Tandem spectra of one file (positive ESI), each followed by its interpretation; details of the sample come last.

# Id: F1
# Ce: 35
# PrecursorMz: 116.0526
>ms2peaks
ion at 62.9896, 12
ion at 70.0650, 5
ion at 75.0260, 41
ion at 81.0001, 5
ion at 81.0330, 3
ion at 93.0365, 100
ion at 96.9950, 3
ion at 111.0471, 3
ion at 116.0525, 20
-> Probably not a sample metabolite as such: aluminium adduct ion, AlC3H9N2O+. Estimated probability 0.74. tR 449 s.

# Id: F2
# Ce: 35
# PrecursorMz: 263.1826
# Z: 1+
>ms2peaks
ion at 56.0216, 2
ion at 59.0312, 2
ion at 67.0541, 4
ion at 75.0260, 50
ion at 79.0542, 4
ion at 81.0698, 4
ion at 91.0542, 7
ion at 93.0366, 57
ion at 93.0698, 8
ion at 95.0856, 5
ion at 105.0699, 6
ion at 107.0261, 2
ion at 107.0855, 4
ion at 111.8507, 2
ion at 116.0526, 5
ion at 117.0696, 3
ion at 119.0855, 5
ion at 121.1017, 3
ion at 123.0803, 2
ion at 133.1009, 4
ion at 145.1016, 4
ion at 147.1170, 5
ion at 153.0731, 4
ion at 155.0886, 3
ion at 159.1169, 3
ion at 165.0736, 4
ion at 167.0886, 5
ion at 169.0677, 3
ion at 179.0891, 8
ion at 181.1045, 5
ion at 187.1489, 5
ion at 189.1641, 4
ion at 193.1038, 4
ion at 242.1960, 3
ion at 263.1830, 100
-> Small ions: 147.1170 C11H15+, 145.1016 C11H13+, 133.1009 C10H13+, 119.0855 C9H11+, 117.0696 C9H9+, 107.0855 C8H11+, 105.0699 C8H9+, 95.0856 C7H11+, 93.0698 C7H9+, 91.0542 C7H7+, 81.0698 C6H9+, 79.0542 C6H7+, 67.0541 C5H7+. tR 452 s.

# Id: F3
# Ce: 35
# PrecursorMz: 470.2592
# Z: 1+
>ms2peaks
ion at 251.1549, 1 = C17H19N2+
ion at 333.1380, 1 = C24H17N2+
ion at 334.1451, 1
ion at 349.1703, 6 = C25H21N2+
ion at 377.2021, 1 = C27H25N2+ (C6H7N lost)
ion at 454.2282, 4 = C32H28N3+ (CH4 lost)
ion at 455.2358, 1 = C32H29N3+•
ion at 457.3109, 1
ion at 470.2596, 100 = C33H32N3+ (precursor)
-> Tentatively victoria blue B, CN(C)c1ccc(C(=C2C=CC(=[N+](C)C)C=C2)c2ccc(Nc3ccccc3)c3ccccc23)cc1 or a related isomer (C33H32N3, [M]+). Estimated probability 0.51. tR 465 s.
Ranked candidates for C33H32N3 [M]+: victoria blue B, CN(C)c1ccc(C(=C2C=CC(=[N+](C)C)C=C2)c2ccc(Nc3ccccc3)c3ccccc23)cc1 (0.34) | something else (0.66)

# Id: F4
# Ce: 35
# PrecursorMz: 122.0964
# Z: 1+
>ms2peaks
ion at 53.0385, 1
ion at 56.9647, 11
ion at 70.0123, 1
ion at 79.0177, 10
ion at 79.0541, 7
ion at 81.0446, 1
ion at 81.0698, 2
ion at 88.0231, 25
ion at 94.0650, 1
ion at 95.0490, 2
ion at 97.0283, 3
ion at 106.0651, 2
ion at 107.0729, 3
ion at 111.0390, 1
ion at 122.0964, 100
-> C8H12N+; most likely C8H11N as [M+H]+. No structure assigned. tR 428 s.

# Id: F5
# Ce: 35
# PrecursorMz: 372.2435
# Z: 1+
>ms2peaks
ion at 73.0467, 1
ion at 91.0573, 1
ion at 251.1547, 1 = C17H19N2+
ion at 285.0101, 1
ion at 286.0103, 1
ion at 328.1938, 1
ion at 356.0715, 1
ion at 356.2127, 12 = C24H26N3+ (CH4 lost)
ion at 357.2204, 2 = C24H27N3+•
ion at 372.2440, 100 = C25H30N3+ (precursor)
-> [M]+ of C25H30N3; best candidate, uncertain: Gentian violet cation, CN(C)c1ccc(C(=C2C=CC(=[N+](C)C)C=C2)c2ccc(N(C)C)cc2)cc1. Estimated probability 0.67. tR 446 s.
Ranked candidates: Gentian violet cation, CN(C)c1ccc(C(=C2C=CC(=[N+](C)C)C=C2)c2ccc(N(C)C)cc2)cc1 as [M]+ (0.67) | CN(C)c1ccc(C2(c3ccc(N(C)C)cc3)c3ccc(N(C)C)cc32)cc1 as [M+H]+ (0.04) | something else (0.29)

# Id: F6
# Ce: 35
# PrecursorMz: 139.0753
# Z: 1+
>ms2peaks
ion at 55.0542, 1 = C4H7+ (C4H4O2 lost)
ion at 56.9422, 1
ion at 56.9648, 11
ion at 67.0543, 1 = C5H7+ (C3H4O2 lost)
ion at 69.0447, 1
ion at 69.0698, 1 = C5H9+ (C3H2O2 lost)
ion at 72.9372, 1
ion at 79.0542, 1 = C6H7+ (C2H4O2 lost)
ion at 81.0336, 1 = C5H5O+ (C3H6O lost)
ion at 83.0491, 1 = C5H7O+ (C3H4O lost)
ion at 83.0603, 1
ion at 91.0543, 1 = C7H7+ (CH4O2 lost)
ion at 93.0447, 1
ion at 93.0699, 1 = C7H9+ (CH2O2 lost)
ion at 95.0491, 1 = C6H7O+ (C2H4O lost)
ion at 97.0648, 11 = C6H9O+ (C2H2O lost)
ion at 98.9841, 1
ion at 111.0554, 2
ion at 112.0396, 1
ion at 113.9638, 1
ion at 121.0397, 1
ion at 121.0649, 1 = C8H9O+ (H2O lost)
ion at 121.1016, 1
ion at 139.0755, 100 = C8H11O2+ (precursor)
-> Tentative composition C8H11O2+. Estimated probability 0.71. tR 420 s.
Ranked candidates for C8H10O2 [M+H]+: 3-Acetyl-2,5-dimethylfuran, CC(=O)c1cc(C)oc1C (0.20) | 1-(5-methylfuran-2-yl)propan-2-one, CC(=O)Cc1ccc(C)o1 (0.05) | 2-Acetyl-3,5-dimethylfuran, CC(=O)c1oc(C)cc1C (0.03) | something else (0.72)

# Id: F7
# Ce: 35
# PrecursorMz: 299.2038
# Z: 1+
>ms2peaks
ion at 67.0542, 12 = C5H7+
ion at 69.0334, 5 = C4H5O+
ion at 69.0698, 8 = C5H9+
ion at 75.0261, 100 = C3H7S+
ion at 79.0542, 9 = C6H7+
ion at 81.0698, 19 = C6H9+
ion at 83.0855, 5 = C6H11+
ion at 91.0543, 10 = C7H7+
ion at 93.0366, 93 = C3H9OS+
ion at 93.0699, 13 = C7H9+
ion at 95.0855, 17 = C7H11+
ion at 105.0700, 11 = C8H9+
ion at 107.0855, 10 = C8H11+
ion at 109.0647, 7 = C7H9O+
ion at 109.1013, 9 = C8H13+
ion at 116.0526, 7
ion at 119.0856, 10 = C9H11+
ion at 121.1013, 7 = C9H13+
ion at 123.0806, 5 = C8H11O+
ion at 125.0963, 5 = C8H13O+
ion at 133.1013, 10 = C10H13+
ion at 135.1169, 4 = C10H15+
ion at 137.0961, 5 = C9H13O+
ion at 147.1170, 7 = C11H15+
ion at 155.1068, 8 = C9H15O2+
ion at 183.1385, 5 = C11H19O2+
ion at 189.1643, 7 = C14H21+
ion at 199.1152, 5 = C11H19OS+
ion at 251.1832, 9 = C16H27S+ (CH4O2 lost)
ion at 263.1832, 39 = C17H27S+ (2 H2O lost)
ion at 266.9989, 5
ion at 269.1936, 8 = C16H29OS+ (CH2O lost)
ion at 281.0520, 5
ion at 281.1939, 26 = C17H29OS+ (H2O lost)
ion at 283.0305, 5
ion at 299.2049, 5 = C17H31O2S+ (precursor)
-> Tentative composition C17H31O2S+. Estimated probability 0.51. tR 445 s.

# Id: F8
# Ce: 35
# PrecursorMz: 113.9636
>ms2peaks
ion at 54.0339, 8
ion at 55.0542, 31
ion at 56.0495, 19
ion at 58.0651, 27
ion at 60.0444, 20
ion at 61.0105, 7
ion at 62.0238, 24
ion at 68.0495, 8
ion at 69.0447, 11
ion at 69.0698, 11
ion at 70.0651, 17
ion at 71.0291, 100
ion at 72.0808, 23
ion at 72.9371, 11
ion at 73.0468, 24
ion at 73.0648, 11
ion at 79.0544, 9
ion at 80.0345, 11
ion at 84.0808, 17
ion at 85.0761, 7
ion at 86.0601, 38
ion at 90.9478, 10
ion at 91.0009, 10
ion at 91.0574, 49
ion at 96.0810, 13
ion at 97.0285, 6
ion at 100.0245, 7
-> No annotation. tR 467 s.

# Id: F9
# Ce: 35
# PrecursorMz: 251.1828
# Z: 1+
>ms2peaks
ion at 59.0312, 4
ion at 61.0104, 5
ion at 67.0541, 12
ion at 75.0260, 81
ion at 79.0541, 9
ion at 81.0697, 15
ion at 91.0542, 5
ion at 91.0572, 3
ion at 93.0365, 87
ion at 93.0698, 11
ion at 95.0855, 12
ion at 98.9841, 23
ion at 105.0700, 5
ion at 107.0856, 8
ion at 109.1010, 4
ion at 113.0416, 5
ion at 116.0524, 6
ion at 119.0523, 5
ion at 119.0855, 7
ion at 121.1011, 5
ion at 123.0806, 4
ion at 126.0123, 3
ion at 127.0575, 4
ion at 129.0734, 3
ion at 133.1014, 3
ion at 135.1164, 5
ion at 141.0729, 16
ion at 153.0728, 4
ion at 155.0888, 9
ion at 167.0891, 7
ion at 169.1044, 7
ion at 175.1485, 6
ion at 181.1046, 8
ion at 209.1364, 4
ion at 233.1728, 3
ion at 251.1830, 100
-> Small ions: 135.1164 C10H15+, 121.1011 C9H13+, 119.0855 C9H11+, 107.0856 C8H11+, 105.0700 C8H9+, 95.0855 C7H11+, 93.0698 C7H9+, 91.0542 C7H7+, 81.0697 C6H9+, 79.0541 C6H7+, 67.0541 C5H7+. tR 463 s.

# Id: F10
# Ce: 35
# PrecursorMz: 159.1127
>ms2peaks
ion at 56.0494, 3
ion at 57.0698, 3
ion at 58.0650, 2
ion at 58.0732, 3
ion at 70.0650, 10 = C4H8N+ (C3H7NO2 lost)
ion at 72.0443, 4
ion at 73.0283, 4
ion at 75.0260, 7
ion at 84.0807, 4 = C5H10N+ (C2H5NO2 lost)
ion at 87.0915, 3
ion at 88.0756, 15 = C4H10NO+ (C3H5NO lost)
ion at 93.0365, 12
ion at 98.0599, 4 = C5H8NO+ (C2H7NO lost)
ion at 102.0913, 5 = C5H12NO+ (C2H3NO lost)
ion at 103.0946, 4
ion at 113.1072, 5 = C6H13N2+ (CH2O2 lost)
ion at 114.0548, 2
ion at 116.0704, 3
ion at 117.9594, 2
ion at 129.1023, 2
ion at 131.1178, 100 = C6H15N2O+ (CO lost)
ion at 159.1128, 34 = C7H15N2O2+ (precursor)
-> Likely 4-(2-hydroxyethyl)piperazine-1-carbaldehyde, O=CN1CCN(CCO)CC1 (C7H14N2O2, [M+H]+). Likely class: Diazinanes. Estimated probability 0.72. The spectrum may be mixed. tR 454 s.
Ranked candidates for C7H14N2O2 [M+H]+: 4-(2-hydroxyethyl)piperazine-1-carbaldehyde, O=CN1CCN(CCO)CC1 (0.72) | 1-(2-hydroxyethyl)-3-methylpiperazin-2-one, CC1NCCN(CCO)C1=O (0.03) | something else (0.25)

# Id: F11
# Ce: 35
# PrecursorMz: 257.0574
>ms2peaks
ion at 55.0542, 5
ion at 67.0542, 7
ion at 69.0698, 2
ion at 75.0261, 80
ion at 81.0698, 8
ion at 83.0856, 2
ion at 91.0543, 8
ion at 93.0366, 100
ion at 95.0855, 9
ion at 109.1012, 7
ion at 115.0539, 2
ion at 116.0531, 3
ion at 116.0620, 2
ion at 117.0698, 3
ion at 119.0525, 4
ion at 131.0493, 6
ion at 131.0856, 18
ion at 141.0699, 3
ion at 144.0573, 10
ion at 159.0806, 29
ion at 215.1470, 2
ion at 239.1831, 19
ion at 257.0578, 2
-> Small ions: 131.0856 C10H11+, 109.1012 C8H13+, 95.0855 C7H11+, 91.0543 C7H7+, 81.0698 C6H9+, 67.0542 C5H7+. The spectrum may be mixed. tR 416 s.

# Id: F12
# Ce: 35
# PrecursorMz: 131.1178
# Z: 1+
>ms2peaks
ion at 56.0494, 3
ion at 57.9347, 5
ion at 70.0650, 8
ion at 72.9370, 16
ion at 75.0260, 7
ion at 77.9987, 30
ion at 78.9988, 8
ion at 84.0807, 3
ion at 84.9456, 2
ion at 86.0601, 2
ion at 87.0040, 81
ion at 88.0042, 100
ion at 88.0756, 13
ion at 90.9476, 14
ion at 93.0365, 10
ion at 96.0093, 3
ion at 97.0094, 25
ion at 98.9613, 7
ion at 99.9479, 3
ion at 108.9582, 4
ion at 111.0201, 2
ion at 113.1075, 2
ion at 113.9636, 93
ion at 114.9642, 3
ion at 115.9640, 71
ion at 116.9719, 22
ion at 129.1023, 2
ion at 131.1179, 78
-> Tentative composition C6H15N2O+. Possibly formed in the source. Much of the strong signal is not assigned to this ion. tR 457 s.

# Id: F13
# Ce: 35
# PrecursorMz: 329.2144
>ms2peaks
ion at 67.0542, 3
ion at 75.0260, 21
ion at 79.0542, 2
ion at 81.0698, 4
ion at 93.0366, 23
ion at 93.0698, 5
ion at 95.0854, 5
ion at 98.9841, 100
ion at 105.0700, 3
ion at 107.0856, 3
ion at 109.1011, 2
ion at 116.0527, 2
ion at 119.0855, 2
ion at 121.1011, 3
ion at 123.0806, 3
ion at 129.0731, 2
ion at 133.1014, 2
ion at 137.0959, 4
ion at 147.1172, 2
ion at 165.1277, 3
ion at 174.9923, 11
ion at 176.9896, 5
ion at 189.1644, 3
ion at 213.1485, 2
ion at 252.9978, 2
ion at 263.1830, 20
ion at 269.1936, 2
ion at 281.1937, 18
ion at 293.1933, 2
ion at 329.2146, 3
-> Tentative composition C18H33O3S+. This spectrum alone may not be enough to confirm it. Much of the strong signal is not assigned to this ion. tR 429 s.

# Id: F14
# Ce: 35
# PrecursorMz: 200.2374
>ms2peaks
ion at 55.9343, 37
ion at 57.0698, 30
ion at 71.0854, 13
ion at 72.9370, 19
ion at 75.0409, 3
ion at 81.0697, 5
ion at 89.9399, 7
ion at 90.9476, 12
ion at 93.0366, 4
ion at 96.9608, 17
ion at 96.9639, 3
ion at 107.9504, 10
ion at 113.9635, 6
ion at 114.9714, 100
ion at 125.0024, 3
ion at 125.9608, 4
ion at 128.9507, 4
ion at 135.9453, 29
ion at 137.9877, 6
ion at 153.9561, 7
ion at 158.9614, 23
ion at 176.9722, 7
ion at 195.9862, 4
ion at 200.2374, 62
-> Tentative composition C13H30N+. This spectrum alone may not be enough to confirm it. Much of the strong signal is not assigned to this ion. tR 433 s.

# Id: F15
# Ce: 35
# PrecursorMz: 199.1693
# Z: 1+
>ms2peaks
ion at 55.0542, 36 = C4H7+
ion at 55.9345, 14
ion at 67.0541, 54 = C5H7+
ion at 69.0698, 17 = C5H9+
ion at 71.0492, 23 = C4H7O+
ion at 74.0964, 17
ion at 75.0260, 61
ion at 78.9768, 12
ion at 78.9969, 21
ion at 79.0543, 31 = C6H7+
ion at 81.0698, 100 = C6H9+
ion at 83.0853, 15 = C6H11+
ion at 85.0647, 18 = C5H9O+
ion at 91.0545, 12 = C7H7+
ion at 93.0366, 85
ion at 93.0698, 42 = C7H9+
ion at 95.0854, 43 = C7H11+
ion at 97.0075, 23
ion at 97.1008, 12 = C7H13+
ion at 106.9920, 40
ion at 107.0857, 19 = C8H11+ (C4H12O2 lost)
ion at 113.8815, 12
ion at 114.9717, 31
ion at 121.1016, 23 = C9H13+ (C3H10O2 lost)
ion at 123.1168, 16 = C9H15+ (C3H8O2 lost)
ion at 125.0026, 26
ion at 131.8928, 13
ion at 139.0866, 18
ion at 158.0031, 25
ion at 163.1482, 31 = C12H19+ (2 H2O lost)
ion at 168.8806, 13
ion at 191.0979, 13
ion at 199.1698, 61 = C12H23O2+ (precursor)
-> C12H23O2+; most likely C12H22O2 as [M+H]+. No structure assigned. Estimated probability 0.73. tR 439 s.

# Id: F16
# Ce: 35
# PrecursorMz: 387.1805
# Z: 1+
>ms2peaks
ion at 105.0700, 100 = C8H9+
ion at 121.0650, 2
-> [M+H]+ of C22H26O6; best candidate, uncertain: Cc1ccc(C2OC3COC(c4ccc(C)cc4)OC3C(C(O)CO)O2)cc1. Estimated probability 0.66. tR 460 s.
Ranked candidates for C22H26O6 [M+H]+: Cc1ccc(C2OC3COC(c4ccc(C)cc4)OC3C(C(O)CO)O2)cc1 (0.66) | Cc1ccccc1C1OC2COC(c3ccccc3C)OC2C(C(O)CO)O1 (0.03) | something else (0.31)

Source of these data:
Sample origin: Homo sapiens
MS platform: Thermo Orbitrap Fusion Lumos Tribrid
Run details: material: pre-infusion CD19 CAR-T cells; method: reversed-phase positive mode; clinical group: leukemia; outcome: Short term responders; sample source: CAR-T cells
Data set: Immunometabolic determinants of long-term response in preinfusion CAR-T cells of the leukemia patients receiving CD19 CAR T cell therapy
